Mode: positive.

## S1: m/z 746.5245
227.1999:100[C14H27O2+] 133.0855:12[C6H13O3+]
Interpretation: Tentatively CCCCCCCCCCCC(=O)OCCOCCOCCOCCOCCOCCOCCOCCOCCOCCOCCOCCO or a related isomer (C36H72O14, [M+NH4]+). Likely class: Fatty Acyls. tR 15.2 min.
Structure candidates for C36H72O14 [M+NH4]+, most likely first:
- CCCCCCCCCCCC(=O)OCCOCCOCCOCCOCCOCCOCCOCCOCCOCCOCCOCCO (0.51)
- something else (0.49)

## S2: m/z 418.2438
418.2437:100[precursor] 334.1861:64[C16H24N5O3+ (C5H8O lost)] 372.2508:22 317.1835:21 315.1805:13[C17H23N4O2+ (C4H9NO2 lost)] 260.1133:12[C12H14N5O2+ (C9H18O2 lost)] 382.3175:6 97.0646:6[C6H9O+] 316.1759:6[C16H22N5O2+ (C5H10O2 lost)] 177.1267:5[C12H17O+] 400.2327:4[C21H30N5O3+ (H2O lost)] 288.1932:4 381.3138:4 344.1701:3[C17H22N5O3+ (C4H10O lost)]
Interpretation: Likely formula C21H31N5O4 ([M+H]+, ion C21H32N5O4+). tR 15.3 min.

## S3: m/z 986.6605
133.0855:100[C6H13O3+] 247.2049:66[C17H27O+] 291.2310:58[C19H31O2+] 177.1116:19[C8H17O4+] 121.0644:18[C8H9O+] 147.0799:18[C10H11O+] 165.0903:15[C10H13O2+] 131.0699:12[C6H11O3+] 149.0957:10[C10H13O+] 175.0963:7[C8H15O4+] 117.0907:7[C6H13O2+] 163.1113:7[C11H15O+] 273.2200:7[C19H29O+] 135.0801:6[C9H11O+] 289.2515:5[C20H33O+]
Interpretation: Tentatively CCCCCCCCCc1ccc(OCCOCCOCCOCCOCCOCCOCCOCCOCCOCCOCCOCCOCCOCCOCCOCCOCCO)cc1 (C49H92O18, [M+NH4]+). tR 15.3 min.
Structure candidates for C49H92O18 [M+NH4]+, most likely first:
- CCCCCCCCCc1ccc(OCCOCCOCCOCCOCCOCCOCCOCCOCCOCCOCCOCCOCCOCCOCCOCCOCCO)cc1 (0.60)
- something else (0.40)

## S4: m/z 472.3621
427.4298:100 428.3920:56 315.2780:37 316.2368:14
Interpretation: Ion formula probably C26H50NO6+. This scan alone may not settle the call. Some main peaks are unassigned, so the spectrum may be mixed. tR 15.3 min.

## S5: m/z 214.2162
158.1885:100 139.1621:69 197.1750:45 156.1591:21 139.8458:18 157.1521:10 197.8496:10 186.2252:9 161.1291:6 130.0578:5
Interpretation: Ion formula probably C13H28NO+. This scan alone may not settle the call. Some main peaks are unassigned, so the spectrum may be mixed. tR 15.3 min.

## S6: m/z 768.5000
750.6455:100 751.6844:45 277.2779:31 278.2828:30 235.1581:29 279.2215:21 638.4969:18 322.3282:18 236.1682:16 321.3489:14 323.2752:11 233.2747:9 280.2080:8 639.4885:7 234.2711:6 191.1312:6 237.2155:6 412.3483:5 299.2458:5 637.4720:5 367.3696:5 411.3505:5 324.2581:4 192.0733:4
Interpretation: Ion formula probably C38H75NO12P+. tR 15.3 min.

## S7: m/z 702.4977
227.2002:100[C14H27O2+] 133.0857:11[C6H13O3+]
Interpretation: Likely CCCCCCCCCCCC(=O)OCCOCCOCCOCCOCCOCCOCCOCCOCCOCCOCCO or a close isomer (C34H68O13, [M+NH4]+). Likely class: Fatty Acyls. tR 15.4 min.
Structure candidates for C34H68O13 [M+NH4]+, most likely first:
- CCCCCCCCCCCC(=O)OCCOCCOCCOCCOCCOCCOCCOCCOCCOCCOCCO (0.75)
- something else (0.25)

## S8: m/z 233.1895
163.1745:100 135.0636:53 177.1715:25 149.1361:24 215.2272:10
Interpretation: Ion formula C16H25O+; adduct and structure open. This scan alone may not settle the call. Some main peaks are unassigned, so the spectrum may be mixed. tR 15.4 min.

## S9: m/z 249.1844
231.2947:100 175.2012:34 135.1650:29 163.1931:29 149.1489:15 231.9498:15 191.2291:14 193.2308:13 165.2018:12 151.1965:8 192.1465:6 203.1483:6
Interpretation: Ion formula C16H25O2+; adduct and structure open. This scan alone may not settle the call. Some main peaks are unassigned, so the spectrum may be mixed. tR 15.4 min.

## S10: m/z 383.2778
121.0644:100[C8H9O+] 271.1531:92[C14H23O5+ (C8H16 lost)] 165.0905:87[C10H13O2+] 133.0855:48 209.1165:25[C12H17O3+ (C10H22O2 lost)] 277.2155:16[C18H29O2+ (C4H10O3 lost)] 233.1891:15[C16H25O+ (C6H14O4 lost)] 147.0800:12[C10H11O+] 177.1114:9 183.1010:8[C10H15O3+] 149.0592:6[C9H9O2+] 227.1273:6[C12H19O4+ (C10H20O lost)] 191.1062:4[C12H15O2+ (C10H24O3 lost)] 93.0696:4[C7H9+]
Interpretation: [M+H]+ of C22H38O5, probably Triton X-45(n=4), CC(C)(C)CC(C)(C)c1ccc(OCCOCCOCCOCCO)cc1. Likely class: Benzene and substituted derivatives. tR 15.5 min.
Structure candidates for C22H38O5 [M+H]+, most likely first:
- Triton X-45(n=4), CC(C)(C)CC(C)(C)c1ccc(OCCOCCOCCOCCO)cc1 (0.75)
- something else (0.25)

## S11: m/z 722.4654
103.0388:100[C4H7O3+] 277.2156:30[C18H29O2+] 233.1893:20[C16H25O+] 147.0648:10[C6H11O4+] 165.0905:9[C10H13O2+] 121.0644:9[C8H9O+] 147.0800:6[C10H11O+] 133.0856:6[C6H13O3+] 235.1170:5[C10H19O6+]
Interpretation: Tentatively CC(C)(C)CC(C)(C)c1ccc(OCCOCCOCCOCCOCCOCCOCCOCCOCCOCCOCC(=O)O)cc1 (C36H64O13, [M+NH4]+). tR 15.5 min.
Structure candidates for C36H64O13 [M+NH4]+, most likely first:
- CC(C)(C)CC(C)(C)c1ccc(OCCOCCOCCOCCOCCOCCOCCOCCOCCOCCOCC(=O)O)cc1 (0.54)
- CCCCCCCCc1ccc(OCCOCCOCCOCCOCCOCCOCCOCCOCCOCCOCC(=O)O)cc1 (0.14)
- something else (0.32)

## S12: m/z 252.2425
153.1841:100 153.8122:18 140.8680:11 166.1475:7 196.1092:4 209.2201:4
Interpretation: Ion formula C15H30N3+; adduct and structure open. This scan alone may not settle the call. Some main peaks are unassigned, so the spectrum may be mixed. tR 15.5 min.

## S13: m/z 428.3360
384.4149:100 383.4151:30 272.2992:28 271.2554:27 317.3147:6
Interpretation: Ion formula probably C24H46NO5+. This scan alone may not settle the call. Some main peaks are unassigned, so the spectrum may be mixed. tR 15.5 min.

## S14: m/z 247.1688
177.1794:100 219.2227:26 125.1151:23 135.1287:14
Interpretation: Ion formula C16H23O2+; adduct and structure open. This scan alone may not settle the call. Some main peaks are unassigned, so the spectrum may be mixed. tR 15.7 min.

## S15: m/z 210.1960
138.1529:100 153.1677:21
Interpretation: Ion formula C12H24N3+; adduct and structure open. This scan alone may not settle the call. Some main peaks are unassigned, so the spectrum may be mixed. tR 15.7 min.

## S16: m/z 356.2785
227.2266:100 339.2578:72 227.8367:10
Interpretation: Ion formula C20H38NO4+; adduct and structure open. This scan alone may not settle the call. tR 15.7 min.

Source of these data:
Sample origin: Homo sapiens
Mass spectrometer: LTQ Orbitrap Velos
Sample: method: lipidomics LC-MS/MS positive mode, HSS T3 column, LTQ Orbitrap Velos; time: 12 h; material: primary human airway epithelial cells; treatment: icMERS-CoV infection
Title: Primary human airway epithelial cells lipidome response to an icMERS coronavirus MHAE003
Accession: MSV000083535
